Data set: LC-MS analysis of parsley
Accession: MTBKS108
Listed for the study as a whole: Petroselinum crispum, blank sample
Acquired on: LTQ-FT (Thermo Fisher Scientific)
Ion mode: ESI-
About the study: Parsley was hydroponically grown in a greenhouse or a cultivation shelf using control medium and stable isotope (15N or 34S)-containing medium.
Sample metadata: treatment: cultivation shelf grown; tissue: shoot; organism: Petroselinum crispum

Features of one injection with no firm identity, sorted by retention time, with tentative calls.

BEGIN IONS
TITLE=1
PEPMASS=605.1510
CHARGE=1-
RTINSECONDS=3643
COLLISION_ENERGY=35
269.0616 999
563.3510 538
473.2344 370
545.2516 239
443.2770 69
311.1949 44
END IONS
Best ion formula, uncertain: C28H29O15-. Some main peaks are unassigned, so the spectrum may be mixed.

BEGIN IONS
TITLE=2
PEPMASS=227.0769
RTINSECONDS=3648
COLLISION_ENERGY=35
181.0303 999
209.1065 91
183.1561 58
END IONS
Best ion formula, uncertain: C7H15O8-. This ion alone may not settle the call. Some main peaks are unassigned, so the spectrum may be mixed. The spectrum may be mixed.

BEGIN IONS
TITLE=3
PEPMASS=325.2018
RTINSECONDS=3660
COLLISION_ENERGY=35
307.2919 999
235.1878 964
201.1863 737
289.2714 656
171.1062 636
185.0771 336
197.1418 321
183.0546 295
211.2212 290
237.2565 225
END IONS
Best ion formula, uncertain: C18H29O5-. Some main peaks are unassigned, so the spectrum may be mixed.

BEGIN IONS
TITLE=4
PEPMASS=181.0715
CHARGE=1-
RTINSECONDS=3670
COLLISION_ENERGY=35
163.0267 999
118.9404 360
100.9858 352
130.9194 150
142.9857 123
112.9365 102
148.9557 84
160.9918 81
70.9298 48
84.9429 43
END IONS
Best ion formula, uncertain: C6H13O6-. This scan alone may not settle the call. Some main peaks are unassigned, so the spectrum may be mixed.

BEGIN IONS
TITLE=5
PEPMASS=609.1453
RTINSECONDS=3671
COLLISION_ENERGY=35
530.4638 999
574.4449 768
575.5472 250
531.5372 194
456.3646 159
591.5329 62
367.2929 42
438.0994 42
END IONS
Best ion formula, uncertain: C27H29O16-. Some main peaks are unassigned, so the spectrum may be mixed.

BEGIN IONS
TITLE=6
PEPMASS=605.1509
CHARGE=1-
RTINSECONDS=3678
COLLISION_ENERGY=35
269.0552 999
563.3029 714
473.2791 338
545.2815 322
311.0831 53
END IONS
Composition C28H29O15-; not identified further. This scan alone may not settle the call. Some main peaks are unassigned, so the spectrum may be mixed.

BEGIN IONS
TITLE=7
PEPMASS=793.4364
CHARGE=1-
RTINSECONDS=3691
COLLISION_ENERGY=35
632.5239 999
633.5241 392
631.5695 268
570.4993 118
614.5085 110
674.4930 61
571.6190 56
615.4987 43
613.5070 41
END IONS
Best ion formula, uncertain: C42H65O14-. This scan alone may not settle the call. Some main peaks are unassigned, so the spectrum may be mixed.

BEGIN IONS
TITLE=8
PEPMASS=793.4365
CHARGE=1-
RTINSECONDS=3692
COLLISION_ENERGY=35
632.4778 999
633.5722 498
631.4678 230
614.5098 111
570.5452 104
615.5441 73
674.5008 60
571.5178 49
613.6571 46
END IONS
Best ion formula, uncertain: C42H65O14-. This scan alone may not settle the call. Some main peaks are unassigned, so the spectrum may be mixed.

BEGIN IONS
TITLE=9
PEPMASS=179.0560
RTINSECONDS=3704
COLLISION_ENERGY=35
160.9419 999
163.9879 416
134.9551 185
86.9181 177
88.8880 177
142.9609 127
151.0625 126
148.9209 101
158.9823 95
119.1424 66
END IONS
Best ion formula, uncertain: C6H11O6-. Some main peaks are unassigned, so the spectrum may be mixed.

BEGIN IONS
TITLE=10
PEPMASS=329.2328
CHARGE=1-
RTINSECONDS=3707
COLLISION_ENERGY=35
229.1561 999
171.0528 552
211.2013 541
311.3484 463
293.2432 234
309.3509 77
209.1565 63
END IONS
Best ion formula, uncertain: C18H33O5-. This scan alone may not settle the call. Some main peaks are unassigned, so the spectrum may be mixed.

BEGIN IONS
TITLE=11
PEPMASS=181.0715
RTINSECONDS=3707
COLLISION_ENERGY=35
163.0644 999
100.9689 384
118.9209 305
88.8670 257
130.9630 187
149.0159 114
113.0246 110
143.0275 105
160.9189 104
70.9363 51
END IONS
Best ion formula, uncertain: C6H13O6-. Some main peaks are unassigned, so the spectrum may be mixed. The spectrum may be mixed.

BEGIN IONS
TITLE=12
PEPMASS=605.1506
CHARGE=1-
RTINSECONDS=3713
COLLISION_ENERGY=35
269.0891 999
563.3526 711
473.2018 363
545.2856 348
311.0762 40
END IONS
Best ion formula, uncertain: C28H29O15-. Some main peaks are unassigned, so the spectrum may be mixed.

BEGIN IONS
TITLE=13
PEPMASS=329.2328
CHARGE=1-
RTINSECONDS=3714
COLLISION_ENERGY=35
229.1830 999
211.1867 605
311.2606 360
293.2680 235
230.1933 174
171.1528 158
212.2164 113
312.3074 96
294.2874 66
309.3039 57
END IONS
Best ion formula, uncertain: C18H33O5-. This scan alone may not settle the call. Some main peaks are unassigned, so the spectrum may be mixed.

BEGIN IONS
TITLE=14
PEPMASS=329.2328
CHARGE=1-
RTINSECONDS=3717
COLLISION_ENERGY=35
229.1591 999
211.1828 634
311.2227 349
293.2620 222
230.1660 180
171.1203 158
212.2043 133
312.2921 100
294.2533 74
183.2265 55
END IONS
Precursor loses H2O to 311.2227. Fragments: 311.2227 C18H31O4-, 229.1591 C16H21O-. Best ion formula, uncertain: C18H33O5-.

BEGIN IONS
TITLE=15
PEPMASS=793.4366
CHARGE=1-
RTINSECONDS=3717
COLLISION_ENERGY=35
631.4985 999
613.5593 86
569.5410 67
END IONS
Best ion formula, uncertain: C42H65O14-. This ion alone may not settle the call. Some main peaks are unassigned, so the spectrum may be mixed.

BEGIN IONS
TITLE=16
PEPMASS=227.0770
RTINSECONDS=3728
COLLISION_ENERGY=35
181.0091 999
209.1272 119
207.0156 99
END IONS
Best ion formula, uncertain: C7H15O8-. Some main peaks are unassigned, so the spectrum may be mixed.

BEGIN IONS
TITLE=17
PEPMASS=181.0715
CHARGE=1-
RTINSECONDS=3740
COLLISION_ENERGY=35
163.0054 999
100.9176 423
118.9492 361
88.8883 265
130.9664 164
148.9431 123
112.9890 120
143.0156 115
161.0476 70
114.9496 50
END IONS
Best ion formula, uncertain: C6H13O6-. Some main peaks are unassigned, so the spectrum may be mixed. The spectrum may be mixed.

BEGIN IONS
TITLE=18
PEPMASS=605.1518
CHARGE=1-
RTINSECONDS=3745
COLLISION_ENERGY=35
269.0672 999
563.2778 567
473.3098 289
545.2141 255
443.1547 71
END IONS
Best ion formula, uncertain: C28H29O15-. Some main peaks are unassigned, so the spectrum may be mixed.

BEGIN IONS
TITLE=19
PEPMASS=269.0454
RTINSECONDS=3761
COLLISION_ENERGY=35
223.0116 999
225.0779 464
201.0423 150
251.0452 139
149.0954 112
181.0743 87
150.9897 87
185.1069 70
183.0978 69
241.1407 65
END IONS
Best ion formula, uncertain: C15H9O5-. This scan alone may not settle the call. Some main peaks are unassigned, so the spectrum may be mixed.

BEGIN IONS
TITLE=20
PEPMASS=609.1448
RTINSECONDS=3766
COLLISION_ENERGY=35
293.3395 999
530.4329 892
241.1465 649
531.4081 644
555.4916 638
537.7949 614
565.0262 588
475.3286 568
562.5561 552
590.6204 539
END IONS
Best ion formula, uncertain: C27H29O16-. This scan alone may not settle the call. Some main peaks are unassigned, so the spectrum may be mixed.

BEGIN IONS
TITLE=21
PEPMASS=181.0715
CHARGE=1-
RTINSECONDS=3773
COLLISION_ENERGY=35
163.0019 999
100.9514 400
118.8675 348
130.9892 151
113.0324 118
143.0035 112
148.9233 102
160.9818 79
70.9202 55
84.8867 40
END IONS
Best ion formula, uncertain: C6H13O6-. This scan alone may not settle the call. Some main peaks are unassigned, so the spectrum may be mixed. The spectrum may be mixed.

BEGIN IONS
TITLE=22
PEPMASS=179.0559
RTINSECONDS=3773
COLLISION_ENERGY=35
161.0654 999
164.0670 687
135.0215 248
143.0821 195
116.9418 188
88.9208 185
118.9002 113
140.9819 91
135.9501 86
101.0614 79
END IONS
Best ion formula, uncertain: C6H11O6-. Some main peaks are unassigned, so the spectrum may be mixed.

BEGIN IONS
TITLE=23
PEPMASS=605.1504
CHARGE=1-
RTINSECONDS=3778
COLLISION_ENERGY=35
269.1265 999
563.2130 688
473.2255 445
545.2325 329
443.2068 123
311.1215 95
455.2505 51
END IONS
Best ion formula, uncertain: C28H29O15-. This scan alone may not settle the call. Some main peaks are unassigned, so the spectrum may be mixed.

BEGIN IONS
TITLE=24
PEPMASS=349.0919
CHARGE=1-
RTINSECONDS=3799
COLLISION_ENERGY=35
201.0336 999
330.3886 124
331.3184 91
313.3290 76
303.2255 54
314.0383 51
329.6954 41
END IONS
Best ion formula, uncertain: C17H17O8-. This scan alone may not settle the call.

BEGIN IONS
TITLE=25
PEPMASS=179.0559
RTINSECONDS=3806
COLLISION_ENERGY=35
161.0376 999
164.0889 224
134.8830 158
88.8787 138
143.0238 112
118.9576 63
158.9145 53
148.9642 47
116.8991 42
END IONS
Best ion formula, uncertain: C6H11O6-. This scan alone may not settle the call. Some main peaks are unassigned, so the spectrum may be mixed.

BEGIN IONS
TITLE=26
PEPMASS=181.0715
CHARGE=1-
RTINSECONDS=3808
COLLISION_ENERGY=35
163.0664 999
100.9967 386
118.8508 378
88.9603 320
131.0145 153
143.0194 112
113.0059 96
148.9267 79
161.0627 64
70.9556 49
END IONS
C6H13O6-; most likely C6H14O6 as [M-H]-. No structure assigned. Some main peaks are unassigned, so the spectrum may be mixed.

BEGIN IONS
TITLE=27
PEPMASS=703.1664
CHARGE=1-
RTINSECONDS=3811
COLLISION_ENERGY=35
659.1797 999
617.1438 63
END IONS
Ranked ion formulas (unconfirmed): C36H31O15- 0.76. Top candidate: [M-H]- of C36H32O15. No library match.

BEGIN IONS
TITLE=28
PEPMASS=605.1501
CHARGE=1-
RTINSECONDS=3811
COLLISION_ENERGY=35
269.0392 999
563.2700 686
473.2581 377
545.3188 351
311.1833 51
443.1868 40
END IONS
Best ion formula, uncertain: C28H29O15-. This scan alone may not settle the call. Some main peaks are unassigned, so the spectrum may be mixed.

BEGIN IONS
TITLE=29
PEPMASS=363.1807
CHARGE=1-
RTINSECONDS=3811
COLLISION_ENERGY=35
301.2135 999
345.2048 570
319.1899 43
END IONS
Best ion formula, uncertain: C20H27O6-. Some main peaks are unassigned, so the spectrum may be mixed.

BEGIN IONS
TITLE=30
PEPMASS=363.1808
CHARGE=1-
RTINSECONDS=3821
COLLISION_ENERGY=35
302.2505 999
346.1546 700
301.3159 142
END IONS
Best ion formula, uncertain: C20H27O6-. This scan alone may not settle the call. Some main peaks are unassigned, so the spectrum may be mixed.
